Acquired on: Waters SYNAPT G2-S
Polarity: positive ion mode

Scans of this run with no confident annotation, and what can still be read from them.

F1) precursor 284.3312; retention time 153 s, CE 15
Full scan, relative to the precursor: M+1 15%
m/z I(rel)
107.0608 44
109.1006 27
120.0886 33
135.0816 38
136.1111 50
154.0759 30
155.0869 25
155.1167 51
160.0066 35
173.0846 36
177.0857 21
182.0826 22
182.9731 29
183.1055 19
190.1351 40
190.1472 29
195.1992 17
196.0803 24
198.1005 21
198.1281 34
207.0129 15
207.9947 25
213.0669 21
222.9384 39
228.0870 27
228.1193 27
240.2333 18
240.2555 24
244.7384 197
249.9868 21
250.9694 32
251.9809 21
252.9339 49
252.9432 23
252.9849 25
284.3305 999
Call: Not annotated.

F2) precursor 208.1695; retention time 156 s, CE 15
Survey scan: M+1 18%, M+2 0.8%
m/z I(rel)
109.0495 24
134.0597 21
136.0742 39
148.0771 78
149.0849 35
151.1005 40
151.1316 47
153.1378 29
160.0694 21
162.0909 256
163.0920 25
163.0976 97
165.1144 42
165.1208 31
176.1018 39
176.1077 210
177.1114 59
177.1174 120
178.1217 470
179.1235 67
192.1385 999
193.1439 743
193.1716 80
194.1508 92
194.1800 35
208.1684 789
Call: C13H22NO+; most likely C13H21NO as [M+H]+. No structure assigned. A better scan would help confirm this.
Peaks:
- 208.1684 C13H22NO+ (precursor)
- 192.1385 C12H18NO+
- 178.1217 C11H16NO+

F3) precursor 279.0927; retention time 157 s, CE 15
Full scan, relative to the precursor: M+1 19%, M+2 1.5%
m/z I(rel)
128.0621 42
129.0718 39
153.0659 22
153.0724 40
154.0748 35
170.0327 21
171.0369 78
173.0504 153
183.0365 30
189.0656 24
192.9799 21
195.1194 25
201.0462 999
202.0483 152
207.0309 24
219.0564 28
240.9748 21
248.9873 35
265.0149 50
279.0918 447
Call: [M+H]+ of C18H15OP, probably Triphenylphosphine oxide, O=P(c1ccccc1)(c1ccccc1)c1ccccc1. Likely class: Benzene and substituted derivatives. A better scan would help confirm this.
Ranked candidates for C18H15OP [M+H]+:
- Triphenylphosphine oxide, O=P(c1ccccc1)(c1ccccc1)c1ccccc1 (75%)
- not listed (25%)
Peaks:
- 279.0918 C18H16OP+ (precursor)
- 201.0462 C12H10OP+ (*P(=O)(c1ccccc1)c1ccccc1)

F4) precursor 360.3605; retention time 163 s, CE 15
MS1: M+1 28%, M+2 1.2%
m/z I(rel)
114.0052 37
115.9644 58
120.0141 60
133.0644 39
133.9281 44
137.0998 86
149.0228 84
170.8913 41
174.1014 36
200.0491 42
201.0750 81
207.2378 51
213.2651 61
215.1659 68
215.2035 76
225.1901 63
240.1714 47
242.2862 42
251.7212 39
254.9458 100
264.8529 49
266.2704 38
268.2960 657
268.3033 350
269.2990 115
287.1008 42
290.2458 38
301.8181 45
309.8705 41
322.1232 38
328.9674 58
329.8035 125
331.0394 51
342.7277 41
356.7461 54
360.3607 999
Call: Composition C25H46N+; not identified further. A better scan would help confirm this. Much of the strong signal is not assigned to this ion.

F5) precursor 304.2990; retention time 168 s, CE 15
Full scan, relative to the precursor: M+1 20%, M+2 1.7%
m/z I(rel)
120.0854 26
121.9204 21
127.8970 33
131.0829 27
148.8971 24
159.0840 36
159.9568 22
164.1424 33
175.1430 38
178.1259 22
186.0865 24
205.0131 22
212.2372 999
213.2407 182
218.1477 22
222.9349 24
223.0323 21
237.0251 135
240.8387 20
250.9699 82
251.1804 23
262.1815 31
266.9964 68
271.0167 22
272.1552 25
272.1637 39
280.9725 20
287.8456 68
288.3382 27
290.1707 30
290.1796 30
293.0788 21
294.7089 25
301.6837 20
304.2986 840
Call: [M]+ of C21H38N; a weak lead is Benzododecinium, CCCCCCCCCCCC[N+](C)(C)Cc1ccccc1 or something close to it. Likely class: Benzene and substituted derivatives.
Ranked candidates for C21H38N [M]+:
- Benzododecinium, CCCCCCCCCCCC[N+](C)(C)Cc1ccccc1 (56%)
- not listed (44%)
Peaks:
- 304.2986 C21H38N+ (precursor)
- 212.2372 C14H30N+

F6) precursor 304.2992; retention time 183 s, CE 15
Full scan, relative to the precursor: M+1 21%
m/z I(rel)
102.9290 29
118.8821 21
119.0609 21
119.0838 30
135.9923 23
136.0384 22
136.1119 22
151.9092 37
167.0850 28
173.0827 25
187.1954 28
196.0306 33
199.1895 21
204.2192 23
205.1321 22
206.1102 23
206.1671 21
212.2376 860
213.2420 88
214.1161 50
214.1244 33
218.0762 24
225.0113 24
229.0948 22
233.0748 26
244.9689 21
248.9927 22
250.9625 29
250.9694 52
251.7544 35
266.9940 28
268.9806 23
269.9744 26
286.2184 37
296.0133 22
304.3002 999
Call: [M]+ of C21H38N; a weak lead is Benzododecinium, CCCCCCCCCCCC[N+](C)(C)Cc1ccccc1 or something close to it. Likely class: Benzene and substituted derivatives.
Ranked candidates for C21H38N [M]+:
- Benzododecinium, CCCCCCCCCCCC[N+](C)(C)Cc1ccccc1 (56%)
- not listed (44%)
Peaks:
- 304.3002 C21H38N+ (precursor)
- 212.2376 C14H30N+

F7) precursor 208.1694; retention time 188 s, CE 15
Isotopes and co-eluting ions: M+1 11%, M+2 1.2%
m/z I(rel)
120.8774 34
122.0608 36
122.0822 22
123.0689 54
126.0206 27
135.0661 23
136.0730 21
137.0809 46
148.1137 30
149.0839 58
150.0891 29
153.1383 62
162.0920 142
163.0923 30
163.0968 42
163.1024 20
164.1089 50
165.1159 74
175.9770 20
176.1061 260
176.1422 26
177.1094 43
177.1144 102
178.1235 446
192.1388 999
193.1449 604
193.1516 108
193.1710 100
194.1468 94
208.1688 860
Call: C13H22NO+; most likely C13H21NO as [M+H]+. No structure assigned. A better scan would help confirm this.
Peaks:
- 208.1688 C13H22NO+ (precursor)
- 192.1388 C12H18NO+
- 178.1235 C11H16NO+

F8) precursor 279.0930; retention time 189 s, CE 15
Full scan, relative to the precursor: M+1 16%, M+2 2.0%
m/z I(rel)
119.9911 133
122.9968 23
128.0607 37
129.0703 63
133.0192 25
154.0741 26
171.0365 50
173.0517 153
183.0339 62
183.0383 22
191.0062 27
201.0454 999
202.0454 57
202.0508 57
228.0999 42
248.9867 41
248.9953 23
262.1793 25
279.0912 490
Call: [M+H]+ of C18H15OP, probably Triphenylphosphine oxide, O=P(c1ccccc1)(c1ccccc1)c1ccccc1. Likely class: Benzene and substituted derivatives.
Ranked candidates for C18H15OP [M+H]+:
- Triphenylphosphine oxide, O=P(c1ccccc1)(c1ccccc1)c1ccccc1 (71%)
- not listed (29%)
Peaks:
- 279.0912 C18H16OP+ (precursor)
- 201.0454 C12H10OP+ (*P(=O)(c1ccccc1)c1ccccc1)

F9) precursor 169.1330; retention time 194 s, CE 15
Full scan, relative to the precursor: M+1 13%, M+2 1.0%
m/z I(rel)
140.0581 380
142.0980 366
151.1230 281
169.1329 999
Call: Best ion formula, uncertain: C9H17N2O+.

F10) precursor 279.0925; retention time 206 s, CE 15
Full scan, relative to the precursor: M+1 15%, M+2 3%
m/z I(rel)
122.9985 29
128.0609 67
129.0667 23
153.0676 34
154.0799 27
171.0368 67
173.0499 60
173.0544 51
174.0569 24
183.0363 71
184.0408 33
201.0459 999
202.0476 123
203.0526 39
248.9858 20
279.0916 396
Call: Tentatively Triphenylphosphine oxide, O=P(c1ccccc1)(c1ccccc1)c1ccccc1 (C18H15OP, [M+H]+). Likely class: Benzene and substituted derivatives. A better scan would help confirm this.
Ranked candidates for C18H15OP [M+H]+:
- Triphenylphosphine oxide, O=P(c1ccccc1)(c1ccccc1)c1ccccc1 (58%)
- not listed (42%)
Peaks:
- 279.0916 C18H16OP+ (precursor)
- 201.0459 C12H10OP+

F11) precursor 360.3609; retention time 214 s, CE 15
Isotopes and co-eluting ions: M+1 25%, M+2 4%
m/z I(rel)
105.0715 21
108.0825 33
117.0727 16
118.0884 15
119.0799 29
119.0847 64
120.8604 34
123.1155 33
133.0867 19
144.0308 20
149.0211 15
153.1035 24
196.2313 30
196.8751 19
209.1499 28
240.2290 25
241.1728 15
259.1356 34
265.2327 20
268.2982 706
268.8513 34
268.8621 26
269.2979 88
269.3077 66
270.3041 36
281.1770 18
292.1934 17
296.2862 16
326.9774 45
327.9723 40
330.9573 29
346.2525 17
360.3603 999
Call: Composition C25H46N+; not identified further. A better scan would help confirm this.

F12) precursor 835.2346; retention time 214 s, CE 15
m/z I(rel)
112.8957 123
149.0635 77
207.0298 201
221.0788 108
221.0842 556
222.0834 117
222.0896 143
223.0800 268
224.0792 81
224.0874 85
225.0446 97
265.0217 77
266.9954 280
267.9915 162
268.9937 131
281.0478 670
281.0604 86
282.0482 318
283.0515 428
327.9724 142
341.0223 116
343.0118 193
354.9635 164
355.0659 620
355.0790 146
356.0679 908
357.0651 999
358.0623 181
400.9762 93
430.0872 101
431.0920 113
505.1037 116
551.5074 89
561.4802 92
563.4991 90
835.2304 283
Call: Reads as siloxane background ion. The spectrum may be mixed.

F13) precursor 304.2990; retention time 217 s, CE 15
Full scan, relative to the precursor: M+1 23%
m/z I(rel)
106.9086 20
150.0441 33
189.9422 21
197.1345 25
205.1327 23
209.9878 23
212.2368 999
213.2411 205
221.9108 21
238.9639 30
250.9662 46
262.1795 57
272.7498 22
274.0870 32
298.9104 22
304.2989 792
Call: [M]+ of C21H38N; a weak lead is Benzododecinium, CCCCCCCCCCCC[N+](C)(C)Cc1ccccc1 or something close to it. Likely class: Benzene and substituted derivatives.
Ranked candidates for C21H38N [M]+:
- Benzododecinium, CCCCCCCCCCCC[N+](C)(C)Cc1ccccc1 (56%)
- benzyl-decyl-diethylazanium, CCCCCCCCCC[N+](CC)(CC)Cc1ccccc1 (3%)
- not listed (41%)
Peaks:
- 304.2989 C21H38N+ (precursor)
- 212.2368 C14H30N+

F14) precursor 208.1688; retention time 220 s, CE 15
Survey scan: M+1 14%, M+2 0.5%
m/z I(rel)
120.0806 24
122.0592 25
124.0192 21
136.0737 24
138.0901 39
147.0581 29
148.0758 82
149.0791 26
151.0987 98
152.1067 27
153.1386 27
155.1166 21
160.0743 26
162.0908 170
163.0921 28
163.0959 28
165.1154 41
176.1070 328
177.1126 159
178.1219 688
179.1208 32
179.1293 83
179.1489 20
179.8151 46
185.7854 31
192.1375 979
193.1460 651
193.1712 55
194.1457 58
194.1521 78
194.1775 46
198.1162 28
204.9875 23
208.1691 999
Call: C13H22NO+; most likely C13H21NO as [M+H]+. No structure assigned. A better scan would help confirm this.
Peaks:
- 208.1691 C13H22NO+ (precursor)
- 193.1460 C12H19NO+•
- 192.1375 C12H18NO+
- 178.1219 C11H16NO+
- 151.0987 C9H13NO+•

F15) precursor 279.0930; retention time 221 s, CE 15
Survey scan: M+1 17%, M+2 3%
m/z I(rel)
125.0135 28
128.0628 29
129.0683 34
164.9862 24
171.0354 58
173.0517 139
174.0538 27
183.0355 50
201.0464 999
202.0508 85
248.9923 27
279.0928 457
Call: Tentatively Triphenylphosphine oxide, O=P(c1ccccc1)(c1ccccc1)c1ccccc1 (C18H15OP, [M+H]+). Likely class: Benzene and substituted derivatives. A better scan would help confirm this.
Ranked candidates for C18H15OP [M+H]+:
- Triphenylphosphine oxide, O=P(c1ccccc1)(c1ccccc1)c1ccccc1 (54%)
- not listed (46%)
Peaks:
- 279.0928 C18H16OP+ (precursor)
- 201.0464 C12H10OP+

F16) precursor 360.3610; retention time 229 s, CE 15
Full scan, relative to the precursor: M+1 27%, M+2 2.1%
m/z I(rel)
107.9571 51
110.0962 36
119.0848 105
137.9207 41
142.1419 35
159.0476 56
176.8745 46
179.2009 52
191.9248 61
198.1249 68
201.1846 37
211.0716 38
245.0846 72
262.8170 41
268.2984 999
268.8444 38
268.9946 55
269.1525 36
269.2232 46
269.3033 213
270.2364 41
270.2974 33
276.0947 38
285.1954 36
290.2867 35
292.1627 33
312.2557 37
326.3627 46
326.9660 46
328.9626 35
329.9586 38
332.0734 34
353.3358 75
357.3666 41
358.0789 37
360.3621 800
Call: Best ion formula, uncertain: C25H46N+.
